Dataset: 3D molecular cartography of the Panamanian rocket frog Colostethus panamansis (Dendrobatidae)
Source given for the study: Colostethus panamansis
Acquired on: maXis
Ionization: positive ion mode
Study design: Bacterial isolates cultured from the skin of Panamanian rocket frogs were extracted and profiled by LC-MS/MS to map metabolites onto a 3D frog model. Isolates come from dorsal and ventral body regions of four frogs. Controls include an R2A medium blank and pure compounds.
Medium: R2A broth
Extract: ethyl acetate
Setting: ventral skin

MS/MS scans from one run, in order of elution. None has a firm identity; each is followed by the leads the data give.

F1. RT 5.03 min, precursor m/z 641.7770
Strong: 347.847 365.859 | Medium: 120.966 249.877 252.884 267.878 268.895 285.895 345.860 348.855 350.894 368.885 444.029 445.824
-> Likely inorganic or metal-containing ion.

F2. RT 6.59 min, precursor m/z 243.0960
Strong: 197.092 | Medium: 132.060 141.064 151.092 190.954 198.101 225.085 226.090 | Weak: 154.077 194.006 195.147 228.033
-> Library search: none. Formula candidates: C10H15N2O5+ (score 0.39, explains 43%). Precursor loses H2O to 225.085, CH2O2 to 197.092.

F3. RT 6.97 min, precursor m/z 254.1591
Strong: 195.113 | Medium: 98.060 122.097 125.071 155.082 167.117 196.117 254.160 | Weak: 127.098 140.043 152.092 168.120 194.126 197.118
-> [M+H]+ of C11H19N5O2; a weak lead is Verpacamide A, NC(N)=NCCCC1NC(=O)C2CCCN2C1=O or something close to it. Likely class: Carboxylic acids and derivatives. This scan alone may not settle the call.
Structure candidates for C11H19N5O2 [M+H]+, most likely first: Verpacamide A, NC(N)=NCCCC1NC(=O)C2CCCN2C1=O, p=0.56 | other, p=0.44

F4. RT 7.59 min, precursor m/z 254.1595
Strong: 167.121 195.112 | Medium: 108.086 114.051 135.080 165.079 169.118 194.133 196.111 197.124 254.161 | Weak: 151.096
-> [M+H]+ of C11H19N5O2; a weak lead is Verpacamide A, NC(N)=NCCCC1NC(=O)C2CCCN2C1=O or something close to it. This scan alone may not settle the call.
Structure candidates for C11H19N5O2 [M+H]+, most likely first: Verpacamide A, NC(N)=NCCCC1NC(=O)C2CCCN2C1=O, p=0.55 | other, p=0.45

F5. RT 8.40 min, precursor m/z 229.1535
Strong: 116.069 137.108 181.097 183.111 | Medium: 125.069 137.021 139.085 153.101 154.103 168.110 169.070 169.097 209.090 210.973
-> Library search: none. Formula candidates: C11H21N2O3+ (score 0.16, explains 56%). Precursor loses C2H6O to 183.111. Fragments with one fitting formula: 137.108 C8H13N2+, 116.069 C5H10NO2+.

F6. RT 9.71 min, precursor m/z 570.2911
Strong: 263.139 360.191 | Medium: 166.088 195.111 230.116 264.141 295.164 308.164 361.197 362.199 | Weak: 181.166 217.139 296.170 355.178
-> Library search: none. Formula candidates: C28H44NO11+ (score 0.29, explains 88%).

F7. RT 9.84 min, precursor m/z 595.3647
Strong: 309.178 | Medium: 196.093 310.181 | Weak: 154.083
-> Tentative composition C28H52N4NaO8+.

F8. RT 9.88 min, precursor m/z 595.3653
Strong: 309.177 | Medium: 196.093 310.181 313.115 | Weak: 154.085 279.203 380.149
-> Tentative composition C28H52N4NaO8+.

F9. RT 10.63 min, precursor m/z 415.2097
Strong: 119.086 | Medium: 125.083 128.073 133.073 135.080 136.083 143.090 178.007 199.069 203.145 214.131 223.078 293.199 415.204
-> Tentative composition C24H31O6+.

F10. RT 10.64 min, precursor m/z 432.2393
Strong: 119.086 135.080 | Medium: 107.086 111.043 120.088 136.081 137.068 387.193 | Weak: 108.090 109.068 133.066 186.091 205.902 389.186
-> Tentative composition C24H34NO6+.

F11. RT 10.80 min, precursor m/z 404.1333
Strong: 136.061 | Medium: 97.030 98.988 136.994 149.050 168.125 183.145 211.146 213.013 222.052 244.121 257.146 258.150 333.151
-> Tentative composition C14H23N5O7P+. Likely class: Purine nucleotides.
Structure candidates for C14H22N5O7P [M+H]+, most likely first: B-Factor, CCCCOP(=O)(O)OC1C(CO)OC(n2cnc3c(N)ncnc32)C1O, p=0.37 | CCOP(=O)(OCC)OCC1OC(n2cnc3c(N)ncnc32)C(O)C1O, p=0.09 | CCCCOP(=O)(O)OCC1OC(n2cnc3c(N)ncnc32)C(O)C1O, p=0.04 | other, p=0.50

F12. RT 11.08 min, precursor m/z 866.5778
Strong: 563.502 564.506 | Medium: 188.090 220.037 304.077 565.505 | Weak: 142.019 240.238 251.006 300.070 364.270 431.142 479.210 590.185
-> Tentative composition C44H85NO13P+.

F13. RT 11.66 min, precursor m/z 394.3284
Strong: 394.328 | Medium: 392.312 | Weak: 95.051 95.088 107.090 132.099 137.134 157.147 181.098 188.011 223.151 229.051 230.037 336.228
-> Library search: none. Formula: undetermined. Fragments with one fitting formula: 137.134 C10H17+, 95.051 C6H7O+.

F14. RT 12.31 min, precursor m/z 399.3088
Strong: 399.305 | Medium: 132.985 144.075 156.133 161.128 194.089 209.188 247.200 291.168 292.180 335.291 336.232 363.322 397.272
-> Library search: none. Formula: undetermined. Precursor loses CH2O2 + H2O to 335.291. Fragments with one fitting formula: 144.075 C5H10N3O2+.

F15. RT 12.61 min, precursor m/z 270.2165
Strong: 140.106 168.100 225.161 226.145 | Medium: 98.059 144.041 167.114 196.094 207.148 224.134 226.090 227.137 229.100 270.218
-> C14H28N3O2+; most likely C14H27N3O2 as [M+H]+. No structure assigned. This scan alone may not settle the call.
